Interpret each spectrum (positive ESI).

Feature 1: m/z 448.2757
15-100%: 87.0442 [C4H7O2+]	89.0599 [C4H9O2+]	113.0598 [C6H9O2+]	131.0704 [C6H11O3+]. 0-15%: 95.0493 [C6H7O+]	133.0862 [C6H13O3+]	157.0863 [C8H13O3+]	175.0969 [C8H15O4+]	177.1127 [C8H17O4+]	219.1230 [C10H19O5+]	395.2277 [C18H35O9+ (loss of 2 H2O + NH3)].
ID: Best ion formula, uncertain: C18H42NO11+. Elutes at 3.7 min.

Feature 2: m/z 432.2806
15-100%: 87.0442 [C4H7O2+]	89.0599 [C4H9O2+ from *CCOCCO]	133.0861 [C6H13O3+ from *CCOCCOCCO]	177.1124 [C8H17O4+ from *CCOCCOCCOCCO]	371.2285 [C16H35O9+ from *OCCOCCOCCOCCOCCOCCOCCOCCO]. 0-15%: 131.0703	219.1225	221.1387	283.1751	333.0979	351.1077	397.1073	397.1527	414.1563.
ID: [M+NH4]+ of C18H38O10, probably Nonaethylene glycol, OCCOCCOCCOCCOCCOCCOCCOCCOCCO. Likely class: Organooxygen compounds. Elutes at 3.6 min.
Chance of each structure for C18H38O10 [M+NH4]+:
  Nonaethylene glycol, OCCOCCOCCOCCOCCOCCOCCOCCOCCO: 0.86
  none of these: 0.14

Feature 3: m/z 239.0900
15-100%: 107.0469 [C5H8NaO+ (loss of C5H8O4)]	125.0213 [C4H6NaO3+ (loss of C6H10O2)]	193.0840 [C9H14NaO3+ (loss of CH2O2)]	239.0896 [C10H16NaO5+ precursor]. 0-15%: 79.0547 [C6H7+ (loss of C4H9NaO5)]	89.0599 [C4H9O2+ (loss of C6H7NaO3)]	93.0701 [C7H9+ (loss of C3H7NaO5)]	95.0493 [C6H7O+ (loss of C4H9NaO4)]	97.0648 [C6H9O+ (loss of C4H7NaO4)]	105.0701 [C8H9+ (loss of C2H7NaO5)]	107.0860 [C8H11+ (loss of C2H5NaO5)]	109.0650 [C7H9O+ (loss of C3H7NaO4)]	111.0443 [C6H7O2+ (loss of C4H9NaO3)]	111.0806 [C7H11O+ (loss of C3H5NaO4)]	119.0857 [C9H11+ (loss of CH5NaO5)]	121.1015	123.0806 [C8H11O+ (loss of C2H5NaO4)]	133.0652 [C9H9O+ (loss of CH7NaO4)]	133.1013	135.0802 [C9H11O+ (loss of CH5NaO4)]	137.0599 [C8H9O2+ (loss of C2H7NaO3)]	137.0963 [C9H13O+ (loss of CH3NaO4)]	147.0809 [C10H11O+ (loss of H5NaO4)]	151.0756 [C9H11O2+ (loss of CH5NaO3)]	161.0964	165.0913 [C10H13O2+ (loss of H3NaO3)]	175.0761	175.1124	177.0895 [C9H14NaO2+ (loss of CH2O3)]	179.0703 [C10H11O3+ (loss of H5NaO2)]	179.1069	181.0851	193.1217	203.1067	221.0774	221.1180.
ID: Likely formula C10H16O5 ([M+Na]+, ion C10H16NaO5+). A better scan would help confirm this. Elutes at 3.5 min.

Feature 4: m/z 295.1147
15-100%: 237.1102 [C11H18NaO4+ (loss of C2H2O2)]	295.1154 [C13H20NaO6+ precursor]. 0-15%: 83.0495 [C5H7O+]	97.0650 [C6H9O+ (loss of C7H11NaO5)]	105.0703 [C8H9+ (loss of C5H11NaO6)]	107.0856 [C8H11+ (loss of C5H9NaO6)]	115.0391 [C5H7O3+ (loss of C8H13NaO3)]	119.0856 [C9H11+ (loss of C4H9NaO6)]	123.0804 [C8H11O+ (loss of C5H9NaO5)]	125.0596 [C7H9O2+ (loss of C6H11NaO4)]	131.0860 [C10H11+ (loss of C3H9NaO6)]	133.1011 [C10H13+ (loss of C3H7NaO6)]	137.0598 [C8H9O2+ (loss of C5H11NaO4)]	145.1015 [C11H13+ (loss of C2H7NaO6)]	149.0965 [C10H13O+ (loss of C3H7NaO5)]	151.0755 [C9H11O2+ (loss of C4H9NaO4)]	159.0811 [C11H11O+ (loss of C2H9NaO5)]	159.1173 [C12H15+ (loss of CH5NaO6)]	161.0964 [C11H13O+ (loss of C2H7NaO5)]	163.1116 [C11H15O+ (loss of C2H5NaO5)]	175.0756 [C11H11O2+ (loss of C2H9NaO4)]	175.1121 [C12H15O+ (loss of CH5NaO5)]	179.0704 [C10H11O3+ (loss of C3H9NaO3)]	181.1227 [C11H17O2+ (loss of C2H3NaO4)]	185.0961	187.1118	189.0918 [C12H13O2+ (loss of CH7NaO4)]	203.1067 [C13H15O2+ (loss of H5NaO4)]	207.1001 [C10H16NaO3+ (loss of C3H4O3)]	221.0813 [C12H13O4+ (loss of CH7NaO2)]	231.1003 [C12H16NaO3+ (loss of CH2O2 + H2O)]	233.1161	249.1113	259.1331	277.1071	277.1443.
ID: Best ion formula, uncertain: C13H20NaO6+. Another ion of the same compound would help confirm this. Elutes at 4.0 min.

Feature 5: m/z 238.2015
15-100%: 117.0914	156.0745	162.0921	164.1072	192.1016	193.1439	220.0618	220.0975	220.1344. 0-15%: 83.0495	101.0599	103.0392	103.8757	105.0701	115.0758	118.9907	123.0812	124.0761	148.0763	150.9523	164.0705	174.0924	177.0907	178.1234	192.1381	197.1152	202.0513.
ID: Best ion formula, uncertain: C11H28NO4+. A better scan would help confirm this. Elutes at 3.5 min.

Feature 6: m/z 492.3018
15-100%: 87.0442 [C4H7O2+]	89.0599 [C4H9O2+]	113.0597 [C6H9O2+]	133.0861 [C6H13O3+]. 0-15%: 95.0492 [C6H7O+]	117.0910	131.0704 [C6H11O3+]	157.0865 [C8H13O3+]	175.0970 [C8H15O4+]	177.1127 [C8H17O4+]	439.2547 [C20H39O10+ (loss of 2 H2O + NH3)].
ID: Tentatively OCCOCCOCCOCCOCCOOCCOCCOCCOCCOCCO or a related isomer (C20H42O12, [M+NH4]+). Likely class: Organooxygen compounds. Elutes at 3.9 min.
Chance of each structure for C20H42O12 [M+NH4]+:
  OCCOCCOCCOCCOCCOOCCOCCOCCOCCOCCO: 0.20
  none of these: 0.80

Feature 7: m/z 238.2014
15-100%: 117.0912 [C6H13O2+ (loss of C5H15NO2)]	193.1437 [C9H21O4+ (loss of C2H7N)]. 0-15%: 101.0601	115.0756 [C6H11O2+ (loss of C5H17NO2)]	122.0603	136.0761	150.0911	164.1064	175.1334 [C9H19O3+ (loss of C2H9NO)]	178.0856	192.1027	220.0618	220.0978	220.1344	238.2023 [C11H28NO4+ precursor].
ID: Best ion formula, uncertain: C11H28NO4+. Likely class: Organooxygen compounds. Elutes at 3.4 min.
Chance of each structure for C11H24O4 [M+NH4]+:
  1-[1-(1-ethoxypropan-2-yloxy)propan-2-yloxy]propan-2-ol, CCOCC(C)OCC(C)OCC(C)O: 0.13
  3-[3-(3-ethoxypropoxy)propoxy]propan-1-ol, CCOCCCOCCCOCCCO: 0.05
  none of these: 0.82

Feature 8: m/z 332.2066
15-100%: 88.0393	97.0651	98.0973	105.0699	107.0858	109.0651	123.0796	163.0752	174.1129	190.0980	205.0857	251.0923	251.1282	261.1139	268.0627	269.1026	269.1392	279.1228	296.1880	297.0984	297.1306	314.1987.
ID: Best ion formula, uncertain: C16H30NO6+. A better scan would help confirm this. Elutes at 3.7 min.

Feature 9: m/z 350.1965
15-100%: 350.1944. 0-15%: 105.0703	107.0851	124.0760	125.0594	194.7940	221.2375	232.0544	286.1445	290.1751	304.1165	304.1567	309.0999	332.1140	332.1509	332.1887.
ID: Losses from the precursor: C2H4O2 to 290.1751. Low-mass fragments fit 125.0594 C7H9O2+, 124.0760 C7H10NO+, 107.0851 C8H11+, 105.0703 C8H9+. Formula: undetermined. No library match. Elutes at 4.0 min.

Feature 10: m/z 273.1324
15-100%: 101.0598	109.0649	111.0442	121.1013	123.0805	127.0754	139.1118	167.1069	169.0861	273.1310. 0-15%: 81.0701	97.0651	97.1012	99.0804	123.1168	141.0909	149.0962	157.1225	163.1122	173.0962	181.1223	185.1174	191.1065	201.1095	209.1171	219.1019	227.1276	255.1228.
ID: Losses from the precursor: CH2O2 to 227.1276, C6H10O4 to 127.0754. Tentative formulas, best first: C13H21O6+ (score 0.89, explains 96%). The first would be C13H20O6 as [M+H]+. If C13H21O6+: fragment formulas: 227.1276 C12H19O4+, 191.1065 C12H15O2+, 185.1174 C10H17O3+, 181.1223 C11H17O2+, 169.0861 C9H13O3+, 167.1069 C10H15O2+, 157.1225 C9H17O2+, 149.0962 C10H13O+, 139.1118 C9H15O+, 127.0754 C7H11O2+, 123.1168 C9H15+, 123.0805 C8H11O+, 121.1013 C9H13+, 111.0442 C6H7O2+, 109.0649 C7H9O+, 101.0598 C5H9O2+, 81.0701 C6H9+. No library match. Elutes at 3.9 min.

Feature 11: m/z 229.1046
15-100%: 229.1051 [C9H18NaO5+ precursor]. 0-15%: 85.0285 [C4H5O2+ (loss of C5H13NaO3)]	91.0542 [C7H7+ (loss of C2H11NaO5)]	93.0699 [C7H9+ (loss of C2H9NaO5)]	95.0494 [C6H7O+ (loss of C3H11NaO4)]	95.0857 [C7H11+ (loss of C2H7NaO5)]	97.0649 [C6H9O+ (loss of C3H9NaO4)]	99.0441 [C5H7O2+ (loss of C4H11NaO3)]	105.0700 [C8H9+ (loss of CH9NaO5)]	107.0859 [C8H11+ (loss of CH7NaO5)]	109.0650 [C7H9O+ (loss of C2H9NaO4)]	111.0442 [C6H7O2+ (loss of C3H11NaO3)]	113.0597 [C6H9O2+ (loss of C3H9NaO3)]	119.0855 [C9H11+ (loss of H7NaO5)]	121.1012 [C9H13+ (loss of H5NaO5)]	123.0806 [C8H11O+ (loss of CH7NaO4)]	125.0600 [C7H9O2+ (loss of C2H9NaO3)]	135.0443	137.0961 [C9H13O+ (loss of H5NaO4)]	141.0913 [C8H13O2+ (loss of CH5NaO3)]	147.0806	151.0759 [C9H11O2+ (loss of H7NaO3)]	157.0839 [C6H14NaO3+ (loss of C3H4O2)]	165.0914	169.0863 [C9H13O3+ (loss of H5NaO2)]	175.0757	183.1020	193.0864	211.0968	211.1280.
ID: Best ion formula, uncertain: C9H18NaO5+. Elutes at 3.5 min.

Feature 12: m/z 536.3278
15-100%: 87.0442 [C4H7O2+]	89.0599 [C4H9O2+]	113.0599 [C6H9O2+]	131.0705 [C6H11O3+]	133.0861 [C6H13O3+]. 0-15%: 95.0492 [C6H7O+]	117.0910	157.0863 [C8H13O3+]	175.0958	177.1122 [C8H17O4+]	201.1114	219.1221	447.3484.
ID: Likely formula C22H46O13 ([M+NH4]+, ion C22H50NO13+). Likely class: Organooxygen compounds. Elutes at 4.1 min.

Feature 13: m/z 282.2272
15-100%: 103.0755 [C5H11O2+ (loss of C8H21NO3)]	117.0911 [C6H13O2+ (loss of C7H19NO3)]	161.1176	237.1699 [C11H25O5+ (loss of C2H7N)]	264.1237. 0-15%: 84.0807	85.0650	98.0602	101.0601 [C5H9O2+ (loss of C8H23NO3)]	109.0646	115.0757	121.0858	123.0798	135.0803	175.1331	179.1277 [C8H19O4+ (loss of C5H13NO)]	180.0661	181.0864	219.1602 [C11H23O4+ (loss of C2H9NO)]	222.1122	236.1292	246.1124	264.0962	264.1593.
ID: Likely formula C13H28O5 ([M+NH4]+, ion C13H32NO5+). Elutes at 3.9 min.

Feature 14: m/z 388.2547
15-100%: 89.0598 [C4H9O2+]	133.0860 [C6H13O3+]	177.1121 [C8H17O4+]	371.2279 [C16H35O9+ (loss of NH3)]. 0-15%: 87.0441 [C4H7O2+]	283.1767	289.1066	307.0833	307.1184	327.2017	335.1107	353.1239	388.2526 [C16H38NO9+ precursor].
ID: [M+NH4]+ of C16H34O9; best candidate, uncertain: Octaethylene glycol, OCCOCCOCCOCCOCCOCCOCCOCCO. Likely class: Organooxygen compounds. Elutes at 3.6 min.
Chance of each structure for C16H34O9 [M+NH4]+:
  Octaethylene glycol, OCCOCCOCCOCCOCCOCCOCCOCCO: 0.60
  none of these: 0.40

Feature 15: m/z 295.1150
15-100%: 135.1170 [C10H15+ (loss of C3H5NaO6)]	206.1181	207.1009 [C12H15O3+ (loss of CH5NaO3)]	277.1114	295.1169 [C13H20NaO6+ precursor]. 0-15%: 81.0702 [C6H9+]	105.0702 [C8H9+ (loss of C5H11NaO6)]	109.1015 [C8H13+ (loss of C5H7NaO6)]	119.0858 [C9H11+ (loss of C4H9NaO6)]	133.0649 [C9H9O+ (loss of C4H11NaO5)]	133.1015 [C10H13+ (loss of C3H7NaO6)]	137.0966 [C9H13O+ (loss of C4H7NaO5)]	140.0710	145.1015 [C11H13+ (loss of C2H7NaO6)]	147.0806 [C10H11O+ (loss of C3H9NaO5)]	149.0600 [C9H9O2+ (loss of C4H11NaO4)]	151.1122 [C10H15O+ (loss of C3H5NaO5)]	159.0804 [C11H11O+ (loss of C2H9NaO5)]	161.0963 [C11H13O+ (loss of C2H7NaO5)]	175.0756 [C11H11O2+ (loss of C2H9NaO4)]	177.0911 [C11H13O2+ (loss of C2H7NaO4)]	179.1072 [C11H15O2+ (loss of C2H5NaO4)]	180.1024	189.0913 [C12H13O2+ (loss of CH7NaO4)]	203.1072 [C13H15O2+ (loss of H5NaO4)]	217.0865 [C13H13O3+ (loss of H7NaO3)]	221.1178 [C13H17O3+ (loss of H3NaO3)]	231.1030	232.0973	237.1099 [C11H18NaO4+ (loss of C2H2O2)]	249.1130	250.1077	253.1185	259.0988	277.1436	278.1025.
ID: Likely formula C13H20O6 ([M+Na]+, ion C13H20NaO6+). A better scan would help confirm this. Elutes at 3.8 min.

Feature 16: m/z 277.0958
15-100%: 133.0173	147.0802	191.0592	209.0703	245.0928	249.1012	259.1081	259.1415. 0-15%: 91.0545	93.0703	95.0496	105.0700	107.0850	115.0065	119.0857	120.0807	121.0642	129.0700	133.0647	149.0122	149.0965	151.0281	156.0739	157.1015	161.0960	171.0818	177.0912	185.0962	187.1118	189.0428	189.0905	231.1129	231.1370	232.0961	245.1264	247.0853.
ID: Likely calcium adduct ion: CaC10H21O6+. A better scan would help confirm this. Elutes at 3.5 min.

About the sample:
Species: Pseudo-nitzschia subpacifica
Acquired on: Q-Exactive
Extract: filtered (DOM)
Material: culture dissolved organic matter
Data set: Pseudonitzschia Metabolomes
MassIVE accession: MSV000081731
